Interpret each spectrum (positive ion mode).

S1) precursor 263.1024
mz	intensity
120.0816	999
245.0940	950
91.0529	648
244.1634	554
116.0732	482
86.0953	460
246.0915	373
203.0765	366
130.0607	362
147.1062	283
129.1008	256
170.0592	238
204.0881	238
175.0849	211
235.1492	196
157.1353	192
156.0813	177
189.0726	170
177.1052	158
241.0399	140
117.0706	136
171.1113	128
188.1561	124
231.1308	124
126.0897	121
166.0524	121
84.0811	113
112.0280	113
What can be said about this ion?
Tentative composition C13H15N2O4+. tR 1.9 min.

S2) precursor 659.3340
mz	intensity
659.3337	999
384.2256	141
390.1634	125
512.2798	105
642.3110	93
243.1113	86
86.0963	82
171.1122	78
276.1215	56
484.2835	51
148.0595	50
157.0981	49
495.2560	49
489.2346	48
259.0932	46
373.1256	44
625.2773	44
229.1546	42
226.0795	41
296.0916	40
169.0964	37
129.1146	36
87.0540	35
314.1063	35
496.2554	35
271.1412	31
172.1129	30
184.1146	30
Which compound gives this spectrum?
Tentative composition C27H47N8O11+. This spectrum alone may not be enough to confirm it. tR 1.8 min.
Assigned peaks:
  86.0963 C5H12N+
  148.0595 C5H10NO4+
  157.0981 C7H13N2O2+
  169.0964 C8H13N2O2+
  171.1122 C8H15N2O2+
  229.1546 C11H21N2O3+
  373.1256 C15H21N2O9+
  642.3110 C27H44N7O11+ (loss of NH3)
  659.3337 precursor

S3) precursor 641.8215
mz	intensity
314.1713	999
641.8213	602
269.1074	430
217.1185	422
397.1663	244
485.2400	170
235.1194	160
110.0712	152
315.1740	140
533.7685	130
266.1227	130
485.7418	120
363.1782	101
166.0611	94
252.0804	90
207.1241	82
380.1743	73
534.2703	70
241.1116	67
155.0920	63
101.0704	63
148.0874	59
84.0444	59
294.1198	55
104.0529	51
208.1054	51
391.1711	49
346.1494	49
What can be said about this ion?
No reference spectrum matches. Formula: undetermined. Small ions: 101.0704 C4H9N2O+, 84.0444 C4H6NO+. tR 2.3 min.

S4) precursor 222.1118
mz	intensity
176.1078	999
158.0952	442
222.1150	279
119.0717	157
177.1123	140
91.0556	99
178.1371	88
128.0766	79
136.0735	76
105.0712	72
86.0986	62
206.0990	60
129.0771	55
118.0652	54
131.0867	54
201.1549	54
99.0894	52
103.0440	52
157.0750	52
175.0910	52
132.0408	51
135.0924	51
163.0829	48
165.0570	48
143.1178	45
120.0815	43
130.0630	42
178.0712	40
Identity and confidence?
Ion C12H16NO3+, likely [M+H]+ of C12H15NO3; structure open. tR 0.8 min.
Assigned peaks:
  91.0556 C7H7+
  105.0712 C8H9+
  118.0652 C8H8N+
  120.0815 C8H10N+
  131.0867 C10H11+ (loss of C2H5NO3)
  158.0952 C11H12N+ (loss of CH2O2 + H2O)
  176.1078 C11H14NO+ (loss of CH2O2)

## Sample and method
Species named by the depositors: Escherichia coli
Instrument: maXis 4G
Preparation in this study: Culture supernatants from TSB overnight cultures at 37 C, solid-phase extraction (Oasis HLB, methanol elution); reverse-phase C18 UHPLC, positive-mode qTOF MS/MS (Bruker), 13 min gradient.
Medium: tryptic soy broth
Material: culture supernatant
Extract: solid-phase extraction, methanol eluate
Title: AMG Bloom Attack
Keywords: bacteria, cultures, bloom
